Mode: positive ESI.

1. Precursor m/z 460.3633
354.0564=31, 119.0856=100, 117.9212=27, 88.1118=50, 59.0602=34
Ion formula probably C25H50NO6+. This spectrum alone may not be enough to confirm it. The spectrum may be mixed. Eluted at 3.5 min. CE 30.
Fragment ions: 119.0856 = C9H11+

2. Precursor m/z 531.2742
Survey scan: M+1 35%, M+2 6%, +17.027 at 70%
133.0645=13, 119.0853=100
Ranked ion formulas (unconfirmed): C33H39O6+, score 0.83. The first would be C33H38O6 as [M+H]+. If C33H39O6+: assigned ions: 133.0645 C9H9O+, 119.0853 C9H11+. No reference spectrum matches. Eluted at 3.5 min. CE 30.

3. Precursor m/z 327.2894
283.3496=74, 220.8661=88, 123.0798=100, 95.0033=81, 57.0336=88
Ion formula probably C20H39O3+. Possibly formed in the source. Some main peaks are unassigned, so the spectrum may be mixed. The spectrum may be mixed. Eluted at 3.5 min. CE 30.

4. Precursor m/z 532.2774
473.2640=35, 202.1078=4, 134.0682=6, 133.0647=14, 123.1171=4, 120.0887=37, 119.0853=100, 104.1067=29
By mass alone: 119.0853 C9H11+, 104.1067 C5H14NO+. Often a marker: 104.1067 (choline); isomers are possible. No confident formula. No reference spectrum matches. The spectrum may be mixed. Eluted at 3.5 min. CE 30.

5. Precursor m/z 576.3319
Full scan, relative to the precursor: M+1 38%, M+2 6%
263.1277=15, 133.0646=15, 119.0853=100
Ranked ion formulas (unconfirmed): C35H46NO6+, score 0.88. If C35H46NO6+: peaks explained: 263.1277 C15H19O4+, 133.0646 C9H9O+, 119.0853 C9H11+. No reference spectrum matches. Eluted at 3.5 min. CE 30.

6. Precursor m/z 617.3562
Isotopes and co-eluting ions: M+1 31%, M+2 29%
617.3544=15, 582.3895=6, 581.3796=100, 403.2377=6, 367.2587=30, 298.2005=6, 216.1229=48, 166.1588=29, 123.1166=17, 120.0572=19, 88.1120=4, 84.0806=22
Precursor loses HCl to 581.3796. By mass alone: 166.1588 C11H20N+, 123.1166 C9H15+, 84.0806 C5H10N+. Often a marker: 84.0806 (lysine or pipecolate immonium); isomers are possible. No confident formula. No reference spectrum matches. Eluted at 3.5 min. CE 30.

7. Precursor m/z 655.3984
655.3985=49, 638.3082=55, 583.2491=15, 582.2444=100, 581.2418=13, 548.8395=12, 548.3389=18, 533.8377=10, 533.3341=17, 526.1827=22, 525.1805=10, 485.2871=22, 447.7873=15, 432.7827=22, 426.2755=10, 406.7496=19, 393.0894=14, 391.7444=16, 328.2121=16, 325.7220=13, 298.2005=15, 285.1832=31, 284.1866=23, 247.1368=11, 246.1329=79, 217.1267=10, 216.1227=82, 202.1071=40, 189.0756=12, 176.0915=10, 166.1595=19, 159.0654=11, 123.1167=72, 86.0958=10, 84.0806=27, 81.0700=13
By mass alone: 123.1167 C9H15+, 86.0958 C5H12N+, 84.0806 C5H10N+, 81.0700 C6H9+. Often a marker: 84.0806 (lysine or pipecolate immonium); isomers are possible. No confident formula. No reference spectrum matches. The spectrum may be mixed. Eluted at 3.5 min. CE 30.

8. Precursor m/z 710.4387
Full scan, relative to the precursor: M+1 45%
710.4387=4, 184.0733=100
A weak lead: PS O-32:6, C38H64NO9P, [M+H]+. This scan alone may not settle the call. Eluted at 3.5 min. CE 30.
Fragment ions: 184.0733 = C5H15NO4P+ | 710.4387 = precursor

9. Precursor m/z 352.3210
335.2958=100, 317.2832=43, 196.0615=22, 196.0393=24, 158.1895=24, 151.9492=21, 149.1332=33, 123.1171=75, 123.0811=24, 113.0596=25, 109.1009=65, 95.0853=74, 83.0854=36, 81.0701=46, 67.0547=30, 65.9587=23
Ion formula probably C22H42NO2+. The spectrum may be mixed. Eluted at 3.5 min. CE 30.
Fragment ions: 67.0547 = C5H7+ | 81.0701 = C6H9+ | 83.0854 = C6H11+ | 95.0853 = C7H11+ | 109.1009 = C8H13+ | 113.0596 = C6H9O2+ | 123.0811 = C8H11O+ | 123.1171 = C9H15+ | 158.1895 = C10H24N+ | 317.2832 = C22H37O+ (H2O + NH3 lost)

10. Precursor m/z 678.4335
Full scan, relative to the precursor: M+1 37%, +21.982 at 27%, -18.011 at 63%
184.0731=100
Ion formula probably C34H65NO10P+. Eluted at 3.5 min. CE 30.
Fragment ions: 184.0731 = C5H15NO4P+

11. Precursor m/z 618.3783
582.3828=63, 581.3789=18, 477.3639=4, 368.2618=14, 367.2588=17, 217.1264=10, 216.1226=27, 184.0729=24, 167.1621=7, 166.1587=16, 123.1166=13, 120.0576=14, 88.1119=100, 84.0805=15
A weak lead: PE 26:3;O, C31H56NO9P, [M+H]+. This scan alone may not settle the call. The spectrum may be mixed. Eluted at 3.5 min. CE 30.
Fragment ions: 84.0805 = C5H10N+ | 88.1119 = C5H14N+ | 123.1166 = C9H15+ | 166.1587 = C11H20N+ | 184.0729 = C5H15NO4P+ | 216.1226 = C10H18NO4+

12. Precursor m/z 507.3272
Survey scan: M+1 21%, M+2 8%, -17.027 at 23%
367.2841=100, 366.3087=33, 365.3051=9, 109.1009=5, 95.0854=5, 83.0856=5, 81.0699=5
The ion is C25H49NO7P+. The selected precursor is its M+1 isotope peak. Eluted at 3.5 min. CE 30.

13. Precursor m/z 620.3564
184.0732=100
Ranked ion formulas (unconfirmed): C30H55NO10P+, score 0.38. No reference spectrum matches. The spectrum may be mixed. Eluted at 3.5 min. CE 30.

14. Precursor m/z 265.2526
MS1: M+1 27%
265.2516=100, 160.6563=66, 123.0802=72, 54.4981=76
The ion is C18H33O+. This scan alone may not settle the call. Eluted at 3.5 min. CE 30.

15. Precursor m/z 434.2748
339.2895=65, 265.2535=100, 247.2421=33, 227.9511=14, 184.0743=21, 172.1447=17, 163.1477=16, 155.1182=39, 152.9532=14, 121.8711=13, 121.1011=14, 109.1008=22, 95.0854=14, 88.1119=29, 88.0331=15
By mass alone: 163.1477 C12H19+, 121.1011 C9H13+, 109.1008 C8H13+, 95.0854 C7H11+, 88.1119 C5H14N+. No confident formula. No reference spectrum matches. The spectrum may be mixed. Eluted at 3.5 min. CE 30.

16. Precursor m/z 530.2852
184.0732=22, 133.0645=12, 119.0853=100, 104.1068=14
Probably PE 19:1, C24H46NO8P, as [M+Na]+. This ion alone may not settle the call. The spectrum may be mixed. Eluted at 3.5 min. CE 30.
Fragment ions: 104.1068 = C5H14NO+ | 119.0853 = C9H11+ | 133.0645 = C9H9O+

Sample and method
Species: Caenorhabditis elegans
Acquired on: Thermo Orbitrap ID-X Tribrid
Time: day 1 adult
Method: positive mode lipidomics, C18
Material: whole worms (day 1 adults)
Genotype: wild type
Medium: NGM plates with OP50, 51 mM NaCl
Sample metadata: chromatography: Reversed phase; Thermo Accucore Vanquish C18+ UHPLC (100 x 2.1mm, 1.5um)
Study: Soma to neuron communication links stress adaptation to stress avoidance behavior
